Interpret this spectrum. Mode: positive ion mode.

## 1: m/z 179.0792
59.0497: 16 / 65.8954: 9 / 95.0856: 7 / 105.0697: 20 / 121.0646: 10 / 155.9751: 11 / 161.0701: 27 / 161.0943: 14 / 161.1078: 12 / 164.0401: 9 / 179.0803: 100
The ion is C7H12N2NaO2+. Another ion of the same compound would help confirm this. RT = 0.6 min

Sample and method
Organism: Bacillus subtilis
Acquired on: Q Exactive HF
Study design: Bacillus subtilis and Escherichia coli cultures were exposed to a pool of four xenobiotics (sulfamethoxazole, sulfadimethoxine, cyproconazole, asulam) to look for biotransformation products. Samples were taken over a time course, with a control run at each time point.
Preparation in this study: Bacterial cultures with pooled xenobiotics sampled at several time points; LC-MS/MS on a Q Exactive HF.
This injection: method: Q Exactive HF; time: time point 9
Dataset: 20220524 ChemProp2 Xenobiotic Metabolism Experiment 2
